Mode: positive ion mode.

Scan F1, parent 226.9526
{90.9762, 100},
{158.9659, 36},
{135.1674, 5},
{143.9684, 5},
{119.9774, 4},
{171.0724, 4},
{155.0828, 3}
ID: Probably not a sample metabolite as such: salt cluster ion, C3HO4F3Na3+. (p = 0.97). Retention time: 548 s.

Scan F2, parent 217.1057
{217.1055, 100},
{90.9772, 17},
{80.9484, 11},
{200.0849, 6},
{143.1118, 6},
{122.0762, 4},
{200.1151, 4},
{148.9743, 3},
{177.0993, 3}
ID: Reads as inorganic or metal-containing ion. This scan alone may not settle the call. (p = 0.76). Retention time: 550 s.

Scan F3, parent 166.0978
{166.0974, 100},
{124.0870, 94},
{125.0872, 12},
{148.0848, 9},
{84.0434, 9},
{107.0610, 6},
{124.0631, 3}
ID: Ion C8H12N3O+, likely [M+H]+ of C8H11N3O; structure open. (p = 0.87). Retention time: 553 s.
Ranked candidates for C8H11N3O [M+H]+: N-(2,5-dimethylpyrimidin-4-yl)acetamide, CC(=O)Nc1nc(C)ncc1C (in silico) (0.09) | CC(=O)Nc1cnc(C)nc1C (in silico) (0.04) | CC(=O)Nc1nc(C)cnc1C (in silico) (0.04) | something else (0.83)
Annotated peaks: 84.0434 C4H6NO+ (loss of C4H6N2) | 107.0610 C6H7N2+ (loss of C2H5NO) | 124.0870 C6H10N3+ (loss of C2H2O) | 166.0974 C8H12N3O+ (precursor)

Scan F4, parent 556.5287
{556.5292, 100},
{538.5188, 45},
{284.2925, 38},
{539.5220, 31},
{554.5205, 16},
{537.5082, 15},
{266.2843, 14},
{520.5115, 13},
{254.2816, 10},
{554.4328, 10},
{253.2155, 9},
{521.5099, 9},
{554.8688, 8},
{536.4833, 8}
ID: A weak lead: Cer 34:0;O3, C34H69NO4, [M+H]+. Retention time: 554 s.

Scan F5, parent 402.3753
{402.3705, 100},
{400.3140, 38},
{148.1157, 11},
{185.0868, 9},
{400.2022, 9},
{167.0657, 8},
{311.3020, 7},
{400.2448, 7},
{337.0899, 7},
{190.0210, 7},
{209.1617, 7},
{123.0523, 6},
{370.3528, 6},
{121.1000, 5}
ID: Best ion formula, uncertain: C27H48NO+. This scan alone may not settle the call. Retention time: 554 s.

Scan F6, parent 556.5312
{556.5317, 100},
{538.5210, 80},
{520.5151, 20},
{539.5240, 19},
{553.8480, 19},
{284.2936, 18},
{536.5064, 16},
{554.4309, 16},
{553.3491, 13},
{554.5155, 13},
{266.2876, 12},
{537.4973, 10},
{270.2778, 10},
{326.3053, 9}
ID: Ion C34H70NO4+, likely [M+H]+ of C34H69NO4; structure open. Retention time: 555 s.

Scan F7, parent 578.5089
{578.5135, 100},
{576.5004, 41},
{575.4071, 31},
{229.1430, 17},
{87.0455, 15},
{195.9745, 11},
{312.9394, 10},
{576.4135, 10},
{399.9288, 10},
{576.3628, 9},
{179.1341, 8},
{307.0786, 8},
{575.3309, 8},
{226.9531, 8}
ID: The ion is C34H69NNaO4+. This ion alone may not settle the call. Retention time: 555 s.

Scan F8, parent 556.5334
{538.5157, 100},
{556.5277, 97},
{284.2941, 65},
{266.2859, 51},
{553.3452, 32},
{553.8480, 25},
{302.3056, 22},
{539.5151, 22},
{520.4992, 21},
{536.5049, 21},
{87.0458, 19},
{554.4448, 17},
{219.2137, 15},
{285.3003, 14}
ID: A weak lead: Cer 34:0;O3, C34H69NO4, [M+H]+. Retention time: 559 s.

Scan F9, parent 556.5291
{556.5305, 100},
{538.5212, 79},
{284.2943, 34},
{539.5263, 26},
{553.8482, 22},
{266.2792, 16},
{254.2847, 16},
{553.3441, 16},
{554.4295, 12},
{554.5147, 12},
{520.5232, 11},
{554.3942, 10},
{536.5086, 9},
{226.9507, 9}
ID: Likely the lipid Cer 34:0;O3 (C34H69NO4, [M+H]+). Retention time: 560 s.

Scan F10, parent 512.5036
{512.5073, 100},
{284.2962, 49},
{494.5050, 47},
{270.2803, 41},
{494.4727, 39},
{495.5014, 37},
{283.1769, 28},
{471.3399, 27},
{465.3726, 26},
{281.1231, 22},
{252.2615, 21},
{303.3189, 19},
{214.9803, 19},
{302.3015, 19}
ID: Best ion formula, uncertain: C32H66NO3+. Much of the strong signal is not assigned to this ion. Retention time: 560 s.

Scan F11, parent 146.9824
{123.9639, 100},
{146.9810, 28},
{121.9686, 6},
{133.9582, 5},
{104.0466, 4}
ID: Reads as inorganic or metal-containing ion. (p = 0.80). Retention time: 561 s.

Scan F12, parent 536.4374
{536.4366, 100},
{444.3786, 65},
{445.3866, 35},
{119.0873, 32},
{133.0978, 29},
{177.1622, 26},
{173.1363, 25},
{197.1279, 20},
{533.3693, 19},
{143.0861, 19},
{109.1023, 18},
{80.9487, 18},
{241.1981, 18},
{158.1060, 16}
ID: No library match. No confident formula. Fragments with one fitting formula: 143.0861 C11H11+, 109.1023 C8H13+. Retention time: 561 s.

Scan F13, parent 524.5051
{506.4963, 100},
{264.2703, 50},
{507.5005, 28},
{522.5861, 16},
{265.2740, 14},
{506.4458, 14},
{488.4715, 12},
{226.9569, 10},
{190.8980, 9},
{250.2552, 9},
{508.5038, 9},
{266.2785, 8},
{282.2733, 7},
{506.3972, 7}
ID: Ion C33H66NO3+, likely [M+H]+ of C33H65NO3; structure open. Class: Sphingolipids. (p = 0.82). Retention time: 563 s.
Annotated peaks: 264.2703 C18H34N+ | 506.4963 C33H64NO2+ (loss of H2O)

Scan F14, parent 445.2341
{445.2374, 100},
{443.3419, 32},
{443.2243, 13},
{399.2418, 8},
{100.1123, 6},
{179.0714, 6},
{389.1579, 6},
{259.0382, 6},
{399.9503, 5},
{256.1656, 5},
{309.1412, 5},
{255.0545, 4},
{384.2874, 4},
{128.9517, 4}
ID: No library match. No confident formula. Fragments with one fitting formula: 100.1123 C6H14N+. Retention time: 570 s.

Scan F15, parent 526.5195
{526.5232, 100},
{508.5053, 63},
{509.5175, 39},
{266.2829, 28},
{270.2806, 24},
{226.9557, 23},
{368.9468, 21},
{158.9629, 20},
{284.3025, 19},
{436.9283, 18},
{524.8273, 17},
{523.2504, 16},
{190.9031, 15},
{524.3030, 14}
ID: Best ion formula, uncertain: C33H68NO3+. Retention time: 571 s.

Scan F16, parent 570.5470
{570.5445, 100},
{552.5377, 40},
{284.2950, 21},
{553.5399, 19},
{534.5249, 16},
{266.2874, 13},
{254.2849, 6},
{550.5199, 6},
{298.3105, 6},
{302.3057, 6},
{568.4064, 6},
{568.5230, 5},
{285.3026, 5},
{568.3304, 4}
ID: Ion C35H72NO4+, likely [M+H]+ of C35H71NO4; structure open. Class: Sphingolipids. (p = 0.98). Retention time: 572 s.
Annotated peaks: 254.2849 C17H36N+ | 284.2950 C18H38NO+ | 298.3105 C19H40NO+ | 302.3057 C18H40NO2+ | 534.5249 C35H68NO2+ (loss of 2 H2O) | 552.5377 C35H70NO3+ (loss of H2O) | 570.5445 C35H72NO4+ (precursor)

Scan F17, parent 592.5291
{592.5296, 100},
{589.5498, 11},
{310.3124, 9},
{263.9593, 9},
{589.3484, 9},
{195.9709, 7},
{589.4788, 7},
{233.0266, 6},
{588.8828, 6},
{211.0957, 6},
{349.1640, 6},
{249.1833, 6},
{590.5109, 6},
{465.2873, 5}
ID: Best ion formula, uncertain: C37H70NO4+. This scan alone may not settle the call. Retention time: 572 s.

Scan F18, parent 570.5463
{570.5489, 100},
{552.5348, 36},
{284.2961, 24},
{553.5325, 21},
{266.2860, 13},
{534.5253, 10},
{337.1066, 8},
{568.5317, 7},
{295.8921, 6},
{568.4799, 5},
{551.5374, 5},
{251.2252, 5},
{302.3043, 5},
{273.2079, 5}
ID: Likely the lipid Cer 35:0;O3 (C35H71NO4, [M+H]+). (p = 0.75). Retention time: 573 s.
Annotated peaks: 266.2860 C18H36N+ | 273.2079 C15H29O4+ | 284.2961 C18H38NO+ | 302.3043 C18H40NO2+ | 534.5253 C35H68NO2+ (loss of 2 H2O) | 552.5348 C35H70NO3+ (loss of H2O) | 570.5489 C35H72NO4+ (precursor)

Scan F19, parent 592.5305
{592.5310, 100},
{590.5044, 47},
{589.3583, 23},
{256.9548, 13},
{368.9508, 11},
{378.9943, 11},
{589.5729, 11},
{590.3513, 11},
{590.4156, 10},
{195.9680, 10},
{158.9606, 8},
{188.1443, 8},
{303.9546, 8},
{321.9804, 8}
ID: Best ion formula, uncertain: C37H70NO4+. This scan alone may not settle the call. Retention time: 573 s.

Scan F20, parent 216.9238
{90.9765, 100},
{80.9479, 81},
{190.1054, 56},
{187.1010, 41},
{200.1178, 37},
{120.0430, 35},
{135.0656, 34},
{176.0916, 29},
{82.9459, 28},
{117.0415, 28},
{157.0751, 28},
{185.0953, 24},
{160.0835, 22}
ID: Best ion formula, uncertain: C5H4Cl3O3+. This scan alone may not settle the call. Retention time: 578 s.

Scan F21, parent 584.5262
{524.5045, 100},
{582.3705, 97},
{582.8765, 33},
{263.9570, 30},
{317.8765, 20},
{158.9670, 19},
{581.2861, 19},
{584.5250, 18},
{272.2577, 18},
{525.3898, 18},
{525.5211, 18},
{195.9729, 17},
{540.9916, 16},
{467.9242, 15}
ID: Best ion formula, uncertain: C35H70NO5+. Much of the strong signal is not assigned to this ion. Retention time: 579 s.

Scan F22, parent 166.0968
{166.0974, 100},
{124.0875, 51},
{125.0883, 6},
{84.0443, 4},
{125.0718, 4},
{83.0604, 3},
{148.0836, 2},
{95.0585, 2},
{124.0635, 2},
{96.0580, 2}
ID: Ion C8H12N3O+, likely [M+H]+ of C8H11N3O; structure open. (p = 0.86). Retention time: 582 s.
Ranked candidates for C8H11N3O [M+H]+: CC(=O)Nc1ccc(C)c(N)n1 (in silico) (0.08) | CC(=O)Nc1cc(C)cc(N)n1 (in silico) (0.04) | CC(=O)Nc1nc(N)ccc1C (in silico) (0.03) | something else (0.85)
Annotated peaks: 83.0604 C4H7N2+ (loss of C4H5NO) | 84.0443 C4H6NO+ (loss of C4H6N2) | 124.0875 C6H10N3+ (loss of C2H2O) | 125.0718 C6H9N2O+ (loss of C2H3N) | 166.0974 C8H12N3O+ (precursor)

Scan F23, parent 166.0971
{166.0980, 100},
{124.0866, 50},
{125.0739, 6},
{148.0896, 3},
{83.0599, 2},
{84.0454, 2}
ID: Best ion formula, uncertain: C8H12N3O+. This scan alone may not settle the call. (p = 0.72). Retention time: 583 s.
Ranked candidates for C8H11N3O [M+H]+: CC(=O)Nc1cnc(C)nc1C (in silico) (0.05) | N-(2,5-dimethylpyrimidin-4-yl)acetamide, CC(=O)Nc1nc(C)ncc1C (in silico) (0.04) | N-(4,6-dimethylpyrimidin-2-yl)acetamide, CC(=O)Nc1nc(C)cc(C)n1 (0.04) | 1-(4,6-dimethyl-1,3,5-triazin-2-yl)propan-2-one, CC(=O)Cc1nc(C)nc(C)n1 (0.04) | something else (0.83)
Annotated peaks: 83.0599 C4H7N2+ (loss of C4H5NO) | 84.0454 C4H6NO+ (loss of C4H6N2) | 124.0866 C6H10N3+ (loss of C2H2O) | 166.0980 C8H12N3O+ (precursor)

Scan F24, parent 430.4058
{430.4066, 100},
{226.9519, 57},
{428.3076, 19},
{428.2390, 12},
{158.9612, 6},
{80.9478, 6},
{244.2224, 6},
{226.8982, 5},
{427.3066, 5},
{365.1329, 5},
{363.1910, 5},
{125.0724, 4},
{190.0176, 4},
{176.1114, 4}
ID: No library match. No confident formula. Retention time: 584 s.

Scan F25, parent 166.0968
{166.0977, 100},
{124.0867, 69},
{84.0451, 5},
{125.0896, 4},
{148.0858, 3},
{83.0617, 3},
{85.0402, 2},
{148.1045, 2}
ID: Ion C8H12N3O+, likely [M+H]+ of C8H11N3O; structure open. (p = 0.87). Retention time: 584 s.
Ranked candidates for C8H11N3O [M+H]+: CC(=O)Nc1ccc(C)c(N)n1 (in silico) (0.08) | CC(=O)Nc1cc(C)cc(N)n1 (in silico) (0.04) | CC(=O)Nc1nc(N)ccc1C (in silico) (0.03) | something else (0.85)
Annotated peaks: 83.0617 C4H7N2+ (loss of C4H5NO) | 84.0451 C4H6NO+ (loss of C4H6N2) | 124.0867 C6H10N3+ (loss of C2H2O) | 148.0858 C8H10N3+ (loss of H2O) | 166.0977 C8H12N3O+ (precursor)

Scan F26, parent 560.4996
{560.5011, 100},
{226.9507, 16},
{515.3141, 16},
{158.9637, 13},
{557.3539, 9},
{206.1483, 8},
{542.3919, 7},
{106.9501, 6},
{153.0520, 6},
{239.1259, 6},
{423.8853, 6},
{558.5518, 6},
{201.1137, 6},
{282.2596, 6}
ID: Best ion formula, uncertain: C36H66NO3+. This scan alone may not settle the call. Retention time: 585 s.

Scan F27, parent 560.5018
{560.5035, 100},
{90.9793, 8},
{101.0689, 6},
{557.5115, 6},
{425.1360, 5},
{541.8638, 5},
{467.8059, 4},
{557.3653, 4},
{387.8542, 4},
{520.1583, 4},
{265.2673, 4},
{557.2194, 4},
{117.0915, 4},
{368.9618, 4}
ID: Best ion formula, uncertain: C36H66NO3+. This scan alone may not settle the call. Retention time: 585 s.

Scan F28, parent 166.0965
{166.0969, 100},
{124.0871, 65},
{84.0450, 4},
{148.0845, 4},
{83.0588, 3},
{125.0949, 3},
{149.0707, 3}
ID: Ion C8H12N3O+, likely [M+H]+ of C8H11N3O; structure open. (p = 0.87). Retention time: 586 s.
Ranked candidates for C8H11N3O [M+H]+: CC(=O)Nc1ccc(C)c(N)n1 (in silico) (0.08) | CC(=O)Nc1cc(C)cc(N)n1 (in silico) (0.04) | CC(=O)Nc1nc(N)ccc1C (in silico) (0.03) | something else (0.85)
Annotated peaks: 84.0450 C4H6NO+ (loss of C4H6N2) | 124.0871 C6H10N3+ (loss of C2H2O) | 166.0969 C8H12N3O+ (precursor)

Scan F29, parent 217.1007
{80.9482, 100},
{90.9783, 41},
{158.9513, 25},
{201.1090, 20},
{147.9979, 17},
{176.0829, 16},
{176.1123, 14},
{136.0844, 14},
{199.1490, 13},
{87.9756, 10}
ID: Reads as inorganic or metal-containing ion. This scan alone may not settle the call. (p = 0.63). Retention time: 590 s.

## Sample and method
Organism or sample type: Homo sapiens
MS platform: impact
Study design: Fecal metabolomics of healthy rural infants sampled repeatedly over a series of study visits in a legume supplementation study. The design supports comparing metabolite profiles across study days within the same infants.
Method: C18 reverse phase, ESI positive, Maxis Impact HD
Material: feces
Extract: ethanol-water (9:1)
Time: day 18
Clinical group: healthy
Project: Malawi Legume Study
